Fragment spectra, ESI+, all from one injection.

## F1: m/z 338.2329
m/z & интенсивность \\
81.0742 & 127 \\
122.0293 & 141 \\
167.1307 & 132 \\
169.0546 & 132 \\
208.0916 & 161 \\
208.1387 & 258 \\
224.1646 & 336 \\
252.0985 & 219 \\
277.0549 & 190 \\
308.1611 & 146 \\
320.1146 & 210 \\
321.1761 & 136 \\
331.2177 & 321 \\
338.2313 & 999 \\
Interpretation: Tentative composition C19H32NO4+. Observed at 206 s.

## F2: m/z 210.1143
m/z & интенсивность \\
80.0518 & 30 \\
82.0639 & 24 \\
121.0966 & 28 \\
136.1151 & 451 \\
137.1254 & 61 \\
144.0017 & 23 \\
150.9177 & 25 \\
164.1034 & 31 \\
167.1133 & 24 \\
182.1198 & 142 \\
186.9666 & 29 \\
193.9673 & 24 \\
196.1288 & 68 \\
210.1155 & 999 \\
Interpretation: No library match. No confident formula. Precursor loses CO to 182.1198. Observed at 207 s.

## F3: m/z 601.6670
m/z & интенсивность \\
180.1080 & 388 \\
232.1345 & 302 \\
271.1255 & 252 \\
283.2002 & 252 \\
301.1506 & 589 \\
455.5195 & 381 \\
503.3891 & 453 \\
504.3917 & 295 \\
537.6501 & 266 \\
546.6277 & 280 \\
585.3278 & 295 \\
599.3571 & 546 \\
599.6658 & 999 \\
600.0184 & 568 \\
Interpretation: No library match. No confident formula. Precursor loses CH2O2 + H2O to 537.6501. Observed at 229 s.

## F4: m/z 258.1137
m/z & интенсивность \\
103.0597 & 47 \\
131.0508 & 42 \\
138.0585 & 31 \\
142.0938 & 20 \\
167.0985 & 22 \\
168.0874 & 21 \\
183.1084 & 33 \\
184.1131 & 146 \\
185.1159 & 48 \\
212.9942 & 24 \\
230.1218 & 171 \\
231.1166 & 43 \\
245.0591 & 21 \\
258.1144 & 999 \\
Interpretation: Tentative composition C15H16NO3+. Observed at 232 s.

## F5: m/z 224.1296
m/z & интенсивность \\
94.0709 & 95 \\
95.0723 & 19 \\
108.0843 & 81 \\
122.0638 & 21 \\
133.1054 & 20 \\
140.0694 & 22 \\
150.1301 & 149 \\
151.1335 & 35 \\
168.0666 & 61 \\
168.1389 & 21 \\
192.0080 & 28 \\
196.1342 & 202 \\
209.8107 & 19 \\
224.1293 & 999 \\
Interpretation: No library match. No confident formula. Precursor loses CO to 196.1342, C4H8 to 168.0666, C2H2O3 to 150.1301. Observed at 233 s.

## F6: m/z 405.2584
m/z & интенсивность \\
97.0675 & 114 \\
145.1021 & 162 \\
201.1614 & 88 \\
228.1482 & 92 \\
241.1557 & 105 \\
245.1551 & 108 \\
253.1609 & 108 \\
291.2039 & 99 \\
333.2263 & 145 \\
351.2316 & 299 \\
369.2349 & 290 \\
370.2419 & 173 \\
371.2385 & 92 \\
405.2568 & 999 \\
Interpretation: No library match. No confident formula. Precursor loses 2 H2O to 369.2349. Fragments with one fitting formula: 145.1021 C11H13+. Observed at 245 s.

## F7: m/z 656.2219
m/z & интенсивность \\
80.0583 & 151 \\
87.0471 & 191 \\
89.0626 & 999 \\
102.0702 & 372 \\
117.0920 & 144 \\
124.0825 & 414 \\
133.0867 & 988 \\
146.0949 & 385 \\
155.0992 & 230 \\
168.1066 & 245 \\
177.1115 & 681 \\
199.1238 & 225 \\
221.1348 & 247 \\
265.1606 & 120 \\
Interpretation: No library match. No confident formula. Fragments with one fitting formula: 133.0867 C6H13O3+, 117.0920 C6H13O2+. Observed at 263 s.

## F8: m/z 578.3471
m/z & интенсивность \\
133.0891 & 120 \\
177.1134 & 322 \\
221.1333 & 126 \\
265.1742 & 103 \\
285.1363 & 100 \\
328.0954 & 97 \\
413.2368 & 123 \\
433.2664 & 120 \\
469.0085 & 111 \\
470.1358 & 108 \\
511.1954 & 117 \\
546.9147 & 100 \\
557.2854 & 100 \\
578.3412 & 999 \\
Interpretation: Composition C33H49NNaO6+; not identified further. Another ion of the same compound would help confirm this. Observed at 295 s.

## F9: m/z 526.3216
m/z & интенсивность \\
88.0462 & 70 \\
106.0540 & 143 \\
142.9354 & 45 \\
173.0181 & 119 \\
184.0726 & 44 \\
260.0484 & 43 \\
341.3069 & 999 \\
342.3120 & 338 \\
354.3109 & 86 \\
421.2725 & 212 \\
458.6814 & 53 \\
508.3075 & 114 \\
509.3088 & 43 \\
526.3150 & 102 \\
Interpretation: Tentative composition C25H44N5O7+. The call may need more than this one scan. Observed at 363 s.
Assigned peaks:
  184.0726: C7H10N3O3+
  341.3069: C21H41O3+
  354.3109: C20H40N3O2+
  421.2725: C23H37N2O5+

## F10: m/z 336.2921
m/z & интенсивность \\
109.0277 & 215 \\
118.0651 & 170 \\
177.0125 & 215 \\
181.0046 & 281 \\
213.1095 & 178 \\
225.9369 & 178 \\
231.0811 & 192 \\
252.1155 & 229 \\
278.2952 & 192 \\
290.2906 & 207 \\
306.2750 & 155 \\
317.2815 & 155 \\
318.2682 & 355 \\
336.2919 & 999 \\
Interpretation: Tentative composition C21H38NO2+. This scan alone may not settle the call. Some main peaks are unassigned, so the spectrum may be mixed. Observed at 432 s.

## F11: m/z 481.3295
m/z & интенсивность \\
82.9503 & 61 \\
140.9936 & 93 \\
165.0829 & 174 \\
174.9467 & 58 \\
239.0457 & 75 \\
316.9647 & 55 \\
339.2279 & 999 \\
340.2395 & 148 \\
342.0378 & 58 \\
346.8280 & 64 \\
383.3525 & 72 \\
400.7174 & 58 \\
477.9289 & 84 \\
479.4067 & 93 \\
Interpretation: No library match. Ranked ion formulas (unconfirmed): C24H50O7P+, score 0.22. Observed at 473 s.

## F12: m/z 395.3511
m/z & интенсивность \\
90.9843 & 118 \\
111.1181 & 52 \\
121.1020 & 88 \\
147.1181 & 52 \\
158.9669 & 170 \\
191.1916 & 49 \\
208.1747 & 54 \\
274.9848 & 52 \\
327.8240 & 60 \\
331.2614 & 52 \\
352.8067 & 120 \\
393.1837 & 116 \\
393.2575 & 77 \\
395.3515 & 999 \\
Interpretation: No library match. No confident formula. Fragments with one fitting formula: 147.1181 C11H15+, 121.1020 C9H13+, 111.1181 C8H15+. Observed at 518 s.

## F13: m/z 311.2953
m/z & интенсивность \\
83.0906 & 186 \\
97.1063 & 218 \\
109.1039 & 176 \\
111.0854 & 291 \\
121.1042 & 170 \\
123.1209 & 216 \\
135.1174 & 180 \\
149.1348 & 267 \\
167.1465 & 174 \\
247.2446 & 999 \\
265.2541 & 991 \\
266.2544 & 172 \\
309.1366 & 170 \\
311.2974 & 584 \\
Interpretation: Composition C20H39O2+; not identified further. Some main peaks are unassigned, so the spectrum may be mixed. Observed at 570 s.

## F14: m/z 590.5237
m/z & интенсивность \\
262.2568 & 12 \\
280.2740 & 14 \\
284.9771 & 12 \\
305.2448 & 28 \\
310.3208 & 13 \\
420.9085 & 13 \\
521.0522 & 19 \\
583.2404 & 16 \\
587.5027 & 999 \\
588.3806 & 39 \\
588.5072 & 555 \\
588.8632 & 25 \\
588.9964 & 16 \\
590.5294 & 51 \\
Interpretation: Reads as inorganic or metal-containing ion. Observed at 630 s.

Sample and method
Sample origin: Homo sapiens
Acquired on: impact
Sample: material: feces; time: day 6; clinical group: healthy; method: C18 reverse phase, ESI positive, Maxis Impact HD; extract: ethanol-water (9:1)
Data set: Malawi Legume Study
Tags: Stool, metabolomics
